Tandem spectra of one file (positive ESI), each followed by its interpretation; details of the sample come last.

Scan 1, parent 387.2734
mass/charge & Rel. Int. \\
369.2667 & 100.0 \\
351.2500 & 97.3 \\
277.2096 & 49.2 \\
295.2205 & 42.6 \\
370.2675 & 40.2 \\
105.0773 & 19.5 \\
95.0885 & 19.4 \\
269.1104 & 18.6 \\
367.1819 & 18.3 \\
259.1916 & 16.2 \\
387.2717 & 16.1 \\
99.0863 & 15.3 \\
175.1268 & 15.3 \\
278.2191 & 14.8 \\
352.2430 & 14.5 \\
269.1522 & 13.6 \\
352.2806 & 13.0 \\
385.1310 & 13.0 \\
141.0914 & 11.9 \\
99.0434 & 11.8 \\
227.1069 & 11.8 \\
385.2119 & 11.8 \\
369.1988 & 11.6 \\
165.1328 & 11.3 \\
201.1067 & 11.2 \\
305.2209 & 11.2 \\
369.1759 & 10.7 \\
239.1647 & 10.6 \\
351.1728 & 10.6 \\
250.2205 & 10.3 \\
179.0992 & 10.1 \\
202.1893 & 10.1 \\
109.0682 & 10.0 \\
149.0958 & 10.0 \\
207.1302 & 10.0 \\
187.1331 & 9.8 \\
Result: Best ion formula, uncertain: C21H39O6+. This ion alone may not settle the call. Some main peaks are unassigned, so the spectrum may be mixed. Retention time: 4.0 min.

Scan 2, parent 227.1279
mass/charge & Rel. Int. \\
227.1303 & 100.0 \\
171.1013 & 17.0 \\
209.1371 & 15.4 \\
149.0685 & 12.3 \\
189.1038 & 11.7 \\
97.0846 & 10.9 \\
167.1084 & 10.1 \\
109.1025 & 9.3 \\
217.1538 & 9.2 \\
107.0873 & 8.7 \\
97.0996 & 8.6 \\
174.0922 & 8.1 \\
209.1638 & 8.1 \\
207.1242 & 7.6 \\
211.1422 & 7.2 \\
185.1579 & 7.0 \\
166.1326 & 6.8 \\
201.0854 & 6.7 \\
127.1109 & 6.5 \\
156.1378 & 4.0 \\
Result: Best ion formula, uncertain: C12H19O4+. This scan alone may not settle the call. Retention time: 4.3 min.

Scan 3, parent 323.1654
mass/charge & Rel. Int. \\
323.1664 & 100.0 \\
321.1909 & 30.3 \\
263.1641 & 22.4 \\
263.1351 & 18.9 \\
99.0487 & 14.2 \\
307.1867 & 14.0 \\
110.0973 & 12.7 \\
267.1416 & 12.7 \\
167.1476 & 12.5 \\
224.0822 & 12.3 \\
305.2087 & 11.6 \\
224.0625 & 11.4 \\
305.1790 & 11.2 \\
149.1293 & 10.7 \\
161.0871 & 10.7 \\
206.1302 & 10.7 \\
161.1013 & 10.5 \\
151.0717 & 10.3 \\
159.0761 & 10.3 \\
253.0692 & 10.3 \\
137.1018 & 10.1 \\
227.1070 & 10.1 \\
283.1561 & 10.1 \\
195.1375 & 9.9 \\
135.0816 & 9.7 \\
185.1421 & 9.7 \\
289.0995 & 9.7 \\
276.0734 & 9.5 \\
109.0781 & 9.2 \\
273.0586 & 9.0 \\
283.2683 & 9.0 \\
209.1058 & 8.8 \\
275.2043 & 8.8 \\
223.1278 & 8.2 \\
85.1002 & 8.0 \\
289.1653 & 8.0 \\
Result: Fragments with one fitting formula: 110.0973 C7H12N+, 85.1002 C6H13+. Retention time: 4.3 min.

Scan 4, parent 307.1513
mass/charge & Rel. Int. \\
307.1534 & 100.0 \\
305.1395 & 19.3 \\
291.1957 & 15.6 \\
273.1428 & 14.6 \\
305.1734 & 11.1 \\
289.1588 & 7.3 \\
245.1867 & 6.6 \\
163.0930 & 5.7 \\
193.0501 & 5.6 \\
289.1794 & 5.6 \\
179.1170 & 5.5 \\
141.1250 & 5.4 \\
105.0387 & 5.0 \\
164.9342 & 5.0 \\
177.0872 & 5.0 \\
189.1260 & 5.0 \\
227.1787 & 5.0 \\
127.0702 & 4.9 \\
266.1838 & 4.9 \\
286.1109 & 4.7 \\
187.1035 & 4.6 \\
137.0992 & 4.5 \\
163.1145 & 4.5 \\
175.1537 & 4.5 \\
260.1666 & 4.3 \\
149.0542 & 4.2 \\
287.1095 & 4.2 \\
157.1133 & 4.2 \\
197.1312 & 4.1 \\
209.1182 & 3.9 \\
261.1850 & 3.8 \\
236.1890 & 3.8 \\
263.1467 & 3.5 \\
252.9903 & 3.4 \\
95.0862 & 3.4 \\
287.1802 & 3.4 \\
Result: Best ion formula, uncertain: C17H23O5+. The call may need more than this one scan. Retention time: 4.5 min.

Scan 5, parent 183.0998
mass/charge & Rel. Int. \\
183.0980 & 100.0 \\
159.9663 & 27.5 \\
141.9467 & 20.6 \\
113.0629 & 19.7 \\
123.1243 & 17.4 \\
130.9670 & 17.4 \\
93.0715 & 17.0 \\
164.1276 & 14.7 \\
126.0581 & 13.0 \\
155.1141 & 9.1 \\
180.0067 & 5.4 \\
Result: Unknown. Retention time: 4.5 min.

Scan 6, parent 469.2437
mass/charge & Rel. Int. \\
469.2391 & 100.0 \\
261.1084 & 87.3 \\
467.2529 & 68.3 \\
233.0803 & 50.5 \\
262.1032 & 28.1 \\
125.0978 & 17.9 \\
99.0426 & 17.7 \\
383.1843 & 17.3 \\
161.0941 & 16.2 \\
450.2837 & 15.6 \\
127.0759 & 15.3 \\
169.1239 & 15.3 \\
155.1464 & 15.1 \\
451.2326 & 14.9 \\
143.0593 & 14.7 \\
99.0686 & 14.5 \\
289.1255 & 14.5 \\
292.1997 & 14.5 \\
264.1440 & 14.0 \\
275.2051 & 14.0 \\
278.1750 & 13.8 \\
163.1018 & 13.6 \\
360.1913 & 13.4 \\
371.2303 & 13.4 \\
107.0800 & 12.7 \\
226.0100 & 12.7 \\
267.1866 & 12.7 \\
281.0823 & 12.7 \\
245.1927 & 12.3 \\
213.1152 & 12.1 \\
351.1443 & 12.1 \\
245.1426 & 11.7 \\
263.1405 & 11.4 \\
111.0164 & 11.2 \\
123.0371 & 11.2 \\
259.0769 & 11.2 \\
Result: Neutral losses: H2O to 451.2326. Fragments with one fitting formula: 125.0978 C8H13O+, 107.0800 C3H11N2O2+. Retention time: 4.5 min.

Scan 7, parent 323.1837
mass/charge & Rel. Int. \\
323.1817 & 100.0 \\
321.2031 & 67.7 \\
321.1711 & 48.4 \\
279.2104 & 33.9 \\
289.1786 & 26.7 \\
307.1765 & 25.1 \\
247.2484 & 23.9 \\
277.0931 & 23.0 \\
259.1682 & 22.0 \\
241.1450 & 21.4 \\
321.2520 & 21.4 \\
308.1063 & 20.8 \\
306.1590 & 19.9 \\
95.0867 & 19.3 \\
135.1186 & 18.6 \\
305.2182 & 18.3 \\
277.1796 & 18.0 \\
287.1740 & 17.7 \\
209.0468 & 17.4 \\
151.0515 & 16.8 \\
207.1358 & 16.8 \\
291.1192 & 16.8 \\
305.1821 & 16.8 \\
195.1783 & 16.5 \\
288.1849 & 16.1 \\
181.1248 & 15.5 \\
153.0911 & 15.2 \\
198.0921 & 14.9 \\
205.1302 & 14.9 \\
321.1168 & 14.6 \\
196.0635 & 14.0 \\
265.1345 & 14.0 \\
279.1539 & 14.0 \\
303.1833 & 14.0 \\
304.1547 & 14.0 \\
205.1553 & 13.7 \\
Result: Best ion formula, uncertain: C18H27O5+. This scan alone may not settle the call. Some main peaks are unassigned, so the spectrum may be mixed. Retention time: 4.8 min.

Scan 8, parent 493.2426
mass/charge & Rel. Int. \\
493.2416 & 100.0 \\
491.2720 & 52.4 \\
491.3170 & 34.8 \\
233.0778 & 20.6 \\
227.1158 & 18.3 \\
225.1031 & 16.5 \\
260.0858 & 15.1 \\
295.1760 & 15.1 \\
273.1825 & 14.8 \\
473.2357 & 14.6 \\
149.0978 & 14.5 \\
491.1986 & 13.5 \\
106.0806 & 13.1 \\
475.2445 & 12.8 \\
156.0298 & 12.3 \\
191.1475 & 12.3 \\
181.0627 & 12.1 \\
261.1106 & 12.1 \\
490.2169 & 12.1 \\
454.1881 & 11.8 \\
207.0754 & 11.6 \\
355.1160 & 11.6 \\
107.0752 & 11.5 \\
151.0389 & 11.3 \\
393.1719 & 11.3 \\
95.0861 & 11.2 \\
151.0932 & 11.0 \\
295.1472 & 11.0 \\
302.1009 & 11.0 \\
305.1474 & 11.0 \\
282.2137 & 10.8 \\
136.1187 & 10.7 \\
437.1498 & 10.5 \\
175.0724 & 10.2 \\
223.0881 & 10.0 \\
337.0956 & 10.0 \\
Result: Neutral losses: HF to 473.2357. Fragments with one fitting formula: 95.0861 C7H11+. Retention time: 4.8 min.

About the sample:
Species: Homo sapiens
Acquired on: maXis
Preparation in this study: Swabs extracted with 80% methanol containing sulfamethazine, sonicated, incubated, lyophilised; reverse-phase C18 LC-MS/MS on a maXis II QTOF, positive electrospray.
Material: skin swab
Clinical group: deceased
Extract: 80% methanol
Treatment: decomposition of donor body outdoors
Method: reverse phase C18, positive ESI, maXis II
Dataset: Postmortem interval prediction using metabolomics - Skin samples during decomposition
